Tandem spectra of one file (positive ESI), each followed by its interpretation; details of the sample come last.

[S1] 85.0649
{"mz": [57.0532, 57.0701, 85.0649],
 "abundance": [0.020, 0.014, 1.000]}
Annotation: Ion formula probably C5H9O+. Elutes at 3.9 min. Energy setting: 30.

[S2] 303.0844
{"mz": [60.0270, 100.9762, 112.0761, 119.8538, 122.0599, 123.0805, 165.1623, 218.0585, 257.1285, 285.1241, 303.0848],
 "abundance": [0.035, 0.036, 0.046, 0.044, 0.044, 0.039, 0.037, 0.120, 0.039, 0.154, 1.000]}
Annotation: Ion formula C11H20KO7+; adduct and structure open. Another ion of the same compound would help confirm this. Elutes at 3.9 min. Energy setting: 30.

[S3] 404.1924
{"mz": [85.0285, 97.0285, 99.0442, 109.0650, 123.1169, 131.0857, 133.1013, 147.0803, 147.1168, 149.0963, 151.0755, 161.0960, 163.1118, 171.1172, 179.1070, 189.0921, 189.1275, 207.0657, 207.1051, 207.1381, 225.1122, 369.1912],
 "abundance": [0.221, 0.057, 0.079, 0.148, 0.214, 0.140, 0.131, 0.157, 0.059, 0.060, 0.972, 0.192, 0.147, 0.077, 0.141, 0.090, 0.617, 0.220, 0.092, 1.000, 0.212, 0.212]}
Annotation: Ion C18H30NO9+, likely [M+NH4]+ of C18H26O9; structure open. Estimated probability 0.86. The spectrum may be mixed. Elutes at 3.9 min. Energy setting: 30.
Peaks:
- 225.1122 = C12H17O4+
- 207.1381 = C13H19O2+
- 207.0657 = C11H11O4+
- 189.1275 = C13H17O+
- 189.0921 = C12H13O2+
- 179.1070 = C11H15O2+
- 171.1172 = C13H15+
- 163.1118 = C11H15O+
- 161.0960 = C11H13O+
- 151.0755 = C9H11O2+
- 149.0963 = C10H13O+
- 147.1168 = C11H15+
- 147.0803 = C10H11O+
- 133.1013 = C10H13+
- 131.0857 = C10H11+
- 123.1169 = C9H15+
- 109.0650 = C7H9O+
- 99.0442 = C5H7O2+
- 97.0285 = C5H5O2+
- 85.0285 = C4H5O2+

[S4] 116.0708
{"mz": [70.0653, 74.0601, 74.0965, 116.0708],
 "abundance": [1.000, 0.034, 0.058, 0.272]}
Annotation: Ion C5H10NO2+, likely [M+H]+ of C5H9NO2; structure open. Likely class: Carboxylic acids and derivatives. Estimated probability 0.81. Elutes at 4.0 min. Energy setting: 30.
Structure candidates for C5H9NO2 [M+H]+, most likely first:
- Proline, O=C(O)C1CCCN1 (0.36)
- none of these (0.64)
Peaks:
- 116.0708 = C5H10NO2+ (precursor)
- 70.0653 = C4H8N+ (CH2O2 lost)

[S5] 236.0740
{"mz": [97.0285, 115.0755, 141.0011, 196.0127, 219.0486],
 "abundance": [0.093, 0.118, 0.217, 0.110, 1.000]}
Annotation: Ion formula C12H14NO2S+; adduct and structure open. A better scan would help confirm this. Estimated probability 0.95. Elutes at 4.0 min. Energy setting: 30.
Peaks:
- 219.0486 = C12H11O2S+ (NH3 lost)
- 141.0011 = C6H5O2S+ (C6H9N lost)
- 115.0755 = C6H11O2+
- 97.0285 = C5H5O2+

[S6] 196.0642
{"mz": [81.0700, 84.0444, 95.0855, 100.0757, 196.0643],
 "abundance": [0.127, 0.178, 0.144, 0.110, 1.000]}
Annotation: [M+H]+ of C6H13NO4S, probably MES, O=S(=O)(O)CCN1CCOCC1. Estimated probability 0.75. The spectrum may be mixed. Elutes at 4.0 min. Energy setting: 30.
Structure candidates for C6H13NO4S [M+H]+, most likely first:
- MES, O=S(=O)(O)CCN1CCOCC1 (0.75)
- none of these (0.25)
Peaks:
- 196.0643 = C6H14NO4S+ (precursor)
- 100.0757 = C5H10NO+ methylene-morpholinium
- 84.0444 = C4H6NO+
- 81.0700 = C6H9+

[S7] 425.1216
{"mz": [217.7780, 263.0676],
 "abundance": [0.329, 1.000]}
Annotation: Ion C18H26KO9+, likely [M+K]+ of C18H26O9; structure open. Another ion of the same compound would help confirm this. Estimated probability 0.81. The spectrum may be mixed. Elutes at 4.0 min. Energy setting: 30.
Peaks:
- 263.0676 = C12H16KO4+

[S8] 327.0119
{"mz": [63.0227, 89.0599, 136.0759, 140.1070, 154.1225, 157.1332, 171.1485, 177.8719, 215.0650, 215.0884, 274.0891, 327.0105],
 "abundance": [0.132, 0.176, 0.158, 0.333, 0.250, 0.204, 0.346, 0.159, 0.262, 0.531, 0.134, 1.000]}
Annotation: Ion formula C11H12KO9+; adduct and structure open. Another ion of the same compound would help confirm this. Elutes at 4.1 min. Energy setting: 30.

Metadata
Organism: Arabidopsis thaliana
Acquired on: Thermo Q Exactive HF hybrid Orbitrap
Sample: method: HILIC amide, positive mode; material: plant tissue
Title: Arabidopsis Nit1 knockout metabolomics
